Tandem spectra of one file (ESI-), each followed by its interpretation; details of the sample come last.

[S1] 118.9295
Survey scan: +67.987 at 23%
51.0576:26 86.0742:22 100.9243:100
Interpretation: Reads as inorganic or metal-containing ion. A better scan would help confirm this. RT = 58 s CE 21.5.

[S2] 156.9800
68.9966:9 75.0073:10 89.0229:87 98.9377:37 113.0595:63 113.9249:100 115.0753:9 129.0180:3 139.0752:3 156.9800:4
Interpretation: Reads as inorganic or metal-containing ion. A better scan would help confirm this. The spectrum may be mixed. RT = 58 s CE 21.5.

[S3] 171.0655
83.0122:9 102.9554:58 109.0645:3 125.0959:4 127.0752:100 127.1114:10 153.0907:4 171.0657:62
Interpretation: Tentative composition C8H11O4-. The spectrum may be mixed. RT = 58 s CE 21.5.

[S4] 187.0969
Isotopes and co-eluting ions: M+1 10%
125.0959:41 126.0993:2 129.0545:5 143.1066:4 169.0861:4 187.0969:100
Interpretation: Ion C9H15O4-, likely [M-H]- of C9H16O4; structure open. RT = 59 s CE 21.5.

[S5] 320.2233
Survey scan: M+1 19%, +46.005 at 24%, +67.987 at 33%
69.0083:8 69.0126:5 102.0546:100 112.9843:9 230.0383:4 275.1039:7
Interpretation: Ion C19H30NO3-, likely [M-H]- of C19H31NO3; structure open. RT = 59 s CE 21.5.

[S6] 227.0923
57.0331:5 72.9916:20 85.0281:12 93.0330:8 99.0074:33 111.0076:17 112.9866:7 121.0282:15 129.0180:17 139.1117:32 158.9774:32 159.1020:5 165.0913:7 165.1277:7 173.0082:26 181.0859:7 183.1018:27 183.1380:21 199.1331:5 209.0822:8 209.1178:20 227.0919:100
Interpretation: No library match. No formula scored well. Precursor loses CO2 to 183.1018. The spectrum may be mixed. RT = 60 s CE 21.5.

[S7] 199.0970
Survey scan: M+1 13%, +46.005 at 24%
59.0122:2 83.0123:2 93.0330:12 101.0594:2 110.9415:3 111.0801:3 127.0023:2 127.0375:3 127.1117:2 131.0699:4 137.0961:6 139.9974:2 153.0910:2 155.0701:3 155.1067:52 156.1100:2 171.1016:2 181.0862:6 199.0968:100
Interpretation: Tentative composition C10H15O4-. A better scan would help confirm this. RT = 60 s CE 21.5.

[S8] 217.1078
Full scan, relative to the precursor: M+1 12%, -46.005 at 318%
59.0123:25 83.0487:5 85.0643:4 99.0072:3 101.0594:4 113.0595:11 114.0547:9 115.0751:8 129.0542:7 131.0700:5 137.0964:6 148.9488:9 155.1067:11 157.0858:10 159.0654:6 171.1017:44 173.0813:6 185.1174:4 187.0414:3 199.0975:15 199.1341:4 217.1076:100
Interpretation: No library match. No formula scored well. Precursor loses H2O to 199.0975, CH2O2 to 171.1017, C2H4O2 to 157.0858. RT = 60 s CE 21.5.

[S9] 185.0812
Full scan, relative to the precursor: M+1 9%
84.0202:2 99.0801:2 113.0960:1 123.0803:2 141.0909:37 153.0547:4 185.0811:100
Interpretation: Tentative composition C9H13O4-. RT = 60 s CE 21.5.

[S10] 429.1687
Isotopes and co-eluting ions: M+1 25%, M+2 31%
115.0023:4 175.0239:100[C6H7O6-] 205.1591:3 333.1710:22[C19H25O5- (C2H5ClO2 lost)] 393.1912:4 429.1683:15[C21H30ClO7- (precursor)]
Interpretation: Ion C21H30ClO7-, likely [M+Cl]- of C21H30O7; structure open. RT = 61 s CE 21.5.
Possible structures for C21H30O7 [M+Cl]- (probability): CC(C)(C)c1cc(COC2=C(O)C(=O)OC2C(O)CO)cc(C(C)(C)C)c1O (in silico), p=16%; none of these, p=84%

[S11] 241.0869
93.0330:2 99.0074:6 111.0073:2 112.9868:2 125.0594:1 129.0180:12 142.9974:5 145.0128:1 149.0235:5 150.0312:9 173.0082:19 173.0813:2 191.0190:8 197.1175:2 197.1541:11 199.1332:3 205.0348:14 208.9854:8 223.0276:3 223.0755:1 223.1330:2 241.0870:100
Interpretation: Ion formula C15H13O3-; adduct and structure open. Possibly formed in the source. The spectrum may be mixed. RT = 61 s CE 21.5.

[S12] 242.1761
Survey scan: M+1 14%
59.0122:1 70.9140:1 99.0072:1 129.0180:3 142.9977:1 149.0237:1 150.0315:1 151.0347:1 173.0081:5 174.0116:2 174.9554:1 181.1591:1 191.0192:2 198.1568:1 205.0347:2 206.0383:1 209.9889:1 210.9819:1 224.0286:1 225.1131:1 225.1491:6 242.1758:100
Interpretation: Tentative composition C13H24NO3-. A better scan would help confirm this. RT = 61 s CE 21.5.

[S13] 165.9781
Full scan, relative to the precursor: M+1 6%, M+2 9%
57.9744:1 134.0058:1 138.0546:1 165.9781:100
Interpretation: Reads as inorganic or metal-containing ion. A better scan would help confirm this. RT = 61 s CE 21.5.

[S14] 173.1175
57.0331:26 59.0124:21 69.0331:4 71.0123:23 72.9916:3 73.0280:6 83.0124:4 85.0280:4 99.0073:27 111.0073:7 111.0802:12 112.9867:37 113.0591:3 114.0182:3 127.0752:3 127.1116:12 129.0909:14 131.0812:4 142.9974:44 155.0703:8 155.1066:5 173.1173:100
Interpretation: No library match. No formula scored well. The spectrum may be mixed. RT = 62 s CE 21.5.

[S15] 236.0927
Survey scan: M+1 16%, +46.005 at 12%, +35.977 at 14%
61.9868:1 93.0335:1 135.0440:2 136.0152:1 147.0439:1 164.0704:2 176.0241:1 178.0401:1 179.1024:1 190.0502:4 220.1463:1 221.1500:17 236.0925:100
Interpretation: Tentative composition C12H14NO4-. RT = 62 s CE 21.5.

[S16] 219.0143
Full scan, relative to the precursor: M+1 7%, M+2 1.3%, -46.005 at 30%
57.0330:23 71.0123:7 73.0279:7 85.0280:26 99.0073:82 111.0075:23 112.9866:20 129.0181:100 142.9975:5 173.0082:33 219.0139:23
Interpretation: Tentative composition C7H7O8-. Another ion of the same compound would help confirm this. RT = 62 s CE 21.5.

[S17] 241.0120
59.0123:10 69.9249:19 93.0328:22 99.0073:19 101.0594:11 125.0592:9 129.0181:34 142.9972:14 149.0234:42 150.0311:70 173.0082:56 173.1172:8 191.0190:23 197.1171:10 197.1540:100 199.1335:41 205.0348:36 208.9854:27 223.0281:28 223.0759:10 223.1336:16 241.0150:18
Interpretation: Tentative composition C7H10ClO7-. Another ion of the same compound would help confirm this. The spectrum may be mixed. RT = 62 s CE 21.5.

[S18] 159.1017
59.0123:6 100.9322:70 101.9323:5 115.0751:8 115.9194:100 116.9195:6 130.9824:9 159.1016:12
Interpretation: Reads as inorganic or metal-containing ion. The spectrum may be mixed. RT = 63 s CE 21.5.

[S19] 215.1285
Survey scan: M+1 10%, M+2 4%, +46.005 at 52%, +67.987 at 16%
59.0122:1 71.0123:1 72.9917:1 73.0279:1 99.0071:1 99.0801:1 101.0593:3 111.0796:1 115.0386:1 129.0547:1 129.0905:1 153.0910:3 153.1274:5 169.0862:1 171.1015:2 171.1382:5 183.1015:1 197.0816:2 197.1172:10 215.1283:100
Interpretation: Ion C11H19O4-, likely [M-H]- of C11H20O4; structure open. RT = 63 s CE 21.5.

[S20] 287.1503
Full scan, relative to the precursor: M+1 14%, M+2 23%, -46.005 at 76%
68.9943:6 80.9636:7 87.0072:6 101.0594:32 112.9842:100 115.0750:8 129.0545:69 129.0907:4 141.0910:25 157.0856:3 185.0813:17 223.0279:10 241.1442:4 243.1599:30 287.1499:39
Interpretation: Tentative composition C14H23O6-. Another ion of the same compound would help confirm this. RT = 63 s CE 21.5.

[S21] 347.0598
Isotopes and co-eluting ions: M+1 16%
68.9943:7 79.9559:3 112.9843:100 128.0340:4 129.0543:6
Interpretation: Tentative composition C11H14F3O9-. Another ion of the same compound would help confirm this. RT = 64 s CE 21.5.

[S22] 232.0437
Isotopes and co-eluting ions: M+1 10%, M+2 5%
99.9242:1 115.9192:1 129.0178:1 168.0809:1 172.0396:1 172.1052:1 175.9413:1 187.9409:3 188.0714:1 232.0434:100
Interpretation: Reads as inorganic or metal-containing ion. RT = 64 s CE 21.5.

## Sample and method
Organism: Solanum lycopersicum
Instrument: Thermo Q Exactive Plus Orbitrap
Study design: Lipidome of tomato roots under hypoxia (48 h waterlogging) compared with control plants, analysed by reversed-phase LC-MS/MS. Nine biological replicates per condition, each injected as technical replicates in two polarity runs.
Treatment: hypoxia (48 h waterlogging)
Strain: Moneymaker
Material: roots
Method: C30 reversed phase, negative mode
Extract: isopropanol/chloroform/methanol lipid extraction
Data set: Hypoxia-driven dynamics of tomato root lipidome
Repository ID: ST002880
